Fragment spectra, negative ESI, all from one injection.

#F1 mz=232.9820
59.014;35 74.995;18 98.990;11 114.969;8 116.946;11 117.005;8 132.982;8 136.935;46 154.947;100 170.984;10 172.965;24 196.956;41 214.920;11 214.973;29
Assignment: Likely inorganic or metal-containing ion. Confidence 0.80. The spectrum may be mixed. tR 275 s. Energy setting: 30.

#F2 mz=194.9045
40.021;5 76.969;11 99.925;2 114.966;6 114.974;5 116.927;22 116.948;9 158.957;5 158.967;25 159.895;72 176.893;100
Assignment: Likely inorganic or metal-containing ion. Confidence 0.80. tR 276 s. Energy setting: 30.

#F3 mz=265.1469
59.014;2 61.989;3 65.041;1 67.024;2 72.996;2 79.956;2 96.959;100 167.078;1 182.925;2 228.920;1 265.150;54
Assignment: Likely Dodecyl sulfate, CCCCCCCCCCCCOS(=O)(=O)O or a close isomer (C12H26O4S, [M-H]-). Confidence 0.72. tR 276 s. Energy setting: 30.
Chance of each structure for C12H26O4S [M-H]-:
- Dodecyl sulfate, CCCCCCCCCCCCOS(=O)(=O)O, p=0.48
- something else, p=0.52
Peak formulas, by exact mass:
- 96.959: HO4S- (C12H24 lost)
- 265.150: C12H25O4S- (precursor)

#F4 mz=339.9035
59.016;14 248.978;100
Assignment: Likely inorganic or metal-containing ion. This scan alone may not settle the call. Confidence 0.77. The spectrum may be mixed. tR 277 s. Energy setting: 30.

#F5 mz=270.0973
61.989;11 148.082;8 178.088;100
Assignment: The ion is C12H16NO6-. Confidence 0.93. tR 280 s. Energy setting: 30.
Peak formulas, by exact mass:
- 178.088: C10H12NO2- (C2H4O4 lost)

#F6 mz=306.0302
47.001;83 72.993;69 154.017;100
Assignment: Tentative composition C10H12NO8S-. Another ion of the same compound would help confirm this. Confidence 0.70. tR 280 s. Energy setting: 30.
Peak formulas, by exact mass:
- 72.993: C2HO3-
- 154.017: C3H8NO4S- (C7H4O4 lost)

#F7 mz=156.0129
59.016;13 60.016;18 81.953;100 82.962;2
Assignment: Likely inorganic or metal-containing ion. This scan alone may not settle the call. Confidence 0.78. tR 281 s. Energy setting: 30.

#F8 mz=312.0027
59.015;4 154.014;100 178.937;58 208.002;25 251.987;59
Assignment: Likely inorganic or metal-containing ion. This scan alone may not settle the call. Confidence 0.78. tR 281 s. Energy setting: 30.

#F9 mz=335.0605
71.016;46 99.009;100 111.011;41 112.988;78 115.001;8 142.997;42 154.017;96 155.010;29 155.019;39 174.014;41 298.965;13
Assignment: Tentative composition C12H15O11-. Some main peaks are unassigned, so the spectrum may be mixed. tR 281 s. Energy setting: 30.

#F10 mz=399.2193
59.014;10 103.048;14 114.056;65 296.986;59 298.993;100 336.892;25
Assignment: Low-mass fragments fit 114.056 C5H8NO2-, 59.014 C2H3O2-. No confident formula. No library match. tR 282 s. Energy setting: 30.

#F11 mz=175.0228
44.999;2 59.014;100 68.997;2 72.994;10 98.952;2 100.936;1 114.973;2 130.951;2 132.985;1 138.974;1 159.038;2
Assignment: Tentative composition C6H7O6-. This scan alone may not settle the call. Confidence 0.90. The spectrum may be mixed. tR 282 s. Energy setting: 30.
Peak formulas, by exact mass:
- 59.014: C2H3O2- (C4H4O4 lost)
- 72.994: C2HO3- (C4H6O3 lost)

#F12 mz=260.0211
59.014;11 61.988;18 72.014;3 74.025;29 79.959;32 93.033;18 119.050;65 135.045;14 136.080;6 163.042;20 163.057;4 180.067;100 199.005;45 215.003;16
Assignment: Tentative composition C9H10NO6S-. This scan alone may not settle the call. Confidence 0.78. tR 282 s. Energy setting: 30.
Peak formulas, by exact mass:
- 59.014: C2H3O2-
- 74.025: C2H4NO2- (C7H6O4S lost)
- 119.050: C8H7O- (CH3NO5S lost)
- 135.045: C8H7O2- (CH3NO4S lost)
- 180.067: C9H10NO3- (SO3 lost)

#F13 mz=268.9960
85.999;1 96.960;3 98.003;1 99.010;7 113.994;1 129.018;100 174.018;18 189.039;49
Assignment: Ion C7H9O9S-, likely [M-H]- of C7H10O9S; structure open. Confidence 0.74. tR 284 s. Energy setting: 30.
Chance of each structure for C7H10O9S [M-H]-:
- COC1=C(OS(=O)(=O)O)C(=O)OC1C(O)CO (in silico), p=0.13
- COC1=C(OS(=O)(=O)O)C(C(O)CO)OC1=O (in silico), p=0.08
- something else, p=0.79
Peak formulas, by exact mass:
- 129.018: C5H5O4- (C2H4O5S lost)
- 174.018: C6H6O6-•
- 189.039: C7H9O6- (SO3 lost)

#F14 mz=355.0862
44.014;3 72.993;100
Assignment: Tentative composition C12H19O12-. Another ion of the same compound would help confirm this. Confidence 0.64. tR 284 s. Energy setting: 30.
Peak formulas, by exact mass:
- 72.993: C2HO3-

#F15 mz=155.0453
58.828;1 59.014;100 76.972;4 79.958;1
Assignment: Tentative composition C6H7N2O3-. Another ion of the same compound would help confirm this. Confidence 0.90. tR 285 s. Energy setting: 30.
Peak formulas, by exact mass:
- 59.014: C2H3O2- (C4H4N2O lost)

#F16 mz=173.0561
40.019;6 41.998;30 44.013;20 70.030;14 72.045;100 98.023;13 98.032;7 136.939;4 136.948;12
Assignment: Ion C6H9N2O4-, likely [M-H]- of C6H10N2O4; structure open. Confidence 0.85. The spectrum may be mixed. tR 285 s. Energy setting: 30.
Chance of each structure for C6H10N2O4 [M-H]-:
- 4-(methylcarbamoylamino)-4-oxobutanoic acid, CNC(=O)NC(=O)CCC(=O)O, p=0.30
- O=CNCNC(=O)CCC(=O)O (in silico), p=0.04
- something else, p=0.66
Peak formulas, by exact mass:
- 40.019: C2H2N- (C4H7NO4 lost)
- 41.998: CNO- (C5H9NO3 lost)
- 44.013: CH2NO- (C5H7NO3 lost)
- 70.030: C3H4NO- (C3H5NO3 lost)
- 72.045: C3H6NO- (C3H3NO3 lost)

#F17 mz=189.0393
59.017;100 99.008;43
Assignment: The ion is C7H9O6-. This scan alone may not settle the call. Some main peaks are unassigned, so the spectrum may be mixed. tR 285 s. Energy setting: 30.

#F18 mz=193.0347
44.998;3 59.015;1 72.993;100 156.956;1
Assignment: Tentative composition C6H9O7-. Confidence 0.79. tR 285 s. Energy setting: 30.
Peak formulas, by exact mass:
- 72.993: C2HO3- (C4H8O4 lost)

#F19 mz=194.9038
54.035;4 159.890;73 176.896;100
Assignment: Likely inorganic or metal-containing ion. Confidence 0.80. tR 285 s. Energy setting: 30.

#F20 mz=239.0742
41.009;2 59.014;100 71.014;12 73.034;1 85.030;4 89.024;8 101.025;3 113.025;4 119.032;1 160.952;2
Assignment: Candidate ion formulas, none certain: C12H15O3S- 0.94. If right, neutral C12H16O3S, [M-H]-. Under C12H15O3S-: assigned ions: 113.025 C5H5O3-, 89.024 C3H5O3-, 85.030 C4H5O2-, 71.014 C3H3O2-, 59.014 C2H3O2-. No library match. The spectrum may be mixed. tR 285 s. Energy setting: 30.

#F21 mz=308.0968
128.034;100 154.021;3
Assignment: Tentatively NC(CCC(=O)OC1OC(CO)C(O)C(O)C1O)C(=O)O or a related isomer (C11H19NO9, [M-H]-). This scan alone may not settle the call. Confidence 0.50. tR 285 s. Energy setting: 30.
Chance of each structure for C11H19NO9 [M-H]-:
- NC(CCC(=O)OC1OC(CO)C(O)C(O)C1O)C(=O)O, p=0.30
- something else, p=0.70
Peak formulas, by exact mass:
- 128.034: C5H6NO3- (C6H12O6 lost)

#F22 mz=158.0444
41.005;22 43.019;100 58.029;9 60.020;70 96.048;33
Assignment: The ion is C6H8NO4-. This scan alone may not settle the call. tR 287 s. Energy setting: 30.

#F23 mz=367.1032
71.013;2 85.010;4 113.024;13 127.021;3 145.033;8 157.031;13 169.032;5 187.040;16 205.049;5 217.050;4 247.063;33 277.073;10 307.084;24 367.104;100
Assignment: Precursor loses C2H4O2 to 307.084, C6H12O6 to 187.040. Low-mass fragments fit 71.013 C3H3O2-. No confident formula. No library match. tR 287 s. Energy setting: 30.

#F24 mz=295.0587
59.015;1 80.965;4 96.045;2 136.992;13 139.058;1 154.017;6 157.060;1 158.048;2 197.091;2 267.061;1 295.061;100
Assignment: Tentative composition C9H15N2O7S-. Confidence 0.50. tR 288 s. Energy setting: 30.
Peak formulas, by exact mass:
- 59.015: C2H3O2-
- 80.965: HO3S-
- 96.045: C5H6NO- (C4H9NO6S lost)
- 136.992: C3H5O4S- (C6H10N2O3 lost)
- 139.058: C8H11S- (CH4N2O7 lost)
- 158.048: C9H6N2O-•
- 295.061: C9H15N2O7S- (precursor)

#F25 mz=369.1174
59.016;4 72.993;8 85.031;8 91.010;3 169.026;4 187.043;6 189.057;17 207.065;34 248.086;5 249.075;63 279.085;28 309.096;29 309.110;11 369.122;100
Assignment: Precursor loses C2H4O2 to 309.096, C6H10O5 to 207.065. Low-mass fragments fit 72.993 C2HO3-. No confident formula. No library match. tR 288 s. Energy setting: 30.

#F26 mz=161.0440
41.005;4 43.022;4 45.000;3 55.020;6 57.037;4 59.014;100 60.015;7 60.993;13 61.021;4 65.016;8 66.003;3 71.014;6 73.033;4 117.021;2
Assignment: Tentative composition C6H9O5-. Confidence 0.73. tR 289 s. Energy setting: 30.
Peak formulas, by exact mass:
- 59.014: C2H3O2- (C4H6O3 lost)
- 60.993: CHO3- (C5H8O2 lost)
- 71.014: C3H3O2- (C3H6O3 lost)

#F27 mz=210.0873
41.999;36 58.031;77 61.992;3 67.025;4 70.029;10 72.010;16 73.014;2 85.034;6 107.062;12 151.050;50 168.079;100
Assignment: The ion is C9H12N3O3-. Confidence 1.00. tR 289 s. Energy setting: 30.
Peak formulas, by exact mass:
- 41.999: CNO- (C8H12N2O2 lost)
- 58.031: C2H4NO- (C7H8N2O2 lost)
- 70.029: C3H4NO- (C6H8N2O2 lost)
- 72.010: C2H2NO2- (C7H10N2O lost)
- 107.062: C6H7N2- (C3H5NO3 lost)

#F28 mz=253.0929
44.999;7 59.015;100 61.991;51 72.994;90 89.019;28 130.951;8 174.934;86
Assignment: The ion is C9H17O8-. This scan alone may not settle the call. tR 291 s. Energy setting: 30.

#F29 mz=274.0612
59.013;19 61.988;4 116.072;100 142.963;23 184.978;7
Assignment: Low-mass fragments fit 116.072 C5H10NO2-, 59.013 C2H3O2-. No confident formula. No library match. tR 291 s. Energy setting: 30.

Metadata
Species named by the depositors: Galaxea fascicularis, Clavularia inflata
MS platform: ABI Sciex 6600 TripleTOF
Sample: method: HILIC, negative mode; material: whole coral holobiont; time: 72 h; treatment: control (27 °C); chromatography: HILIC; ACQUITY UPLC BEH Amide (100 x 2.1mm,1.7um)
Title: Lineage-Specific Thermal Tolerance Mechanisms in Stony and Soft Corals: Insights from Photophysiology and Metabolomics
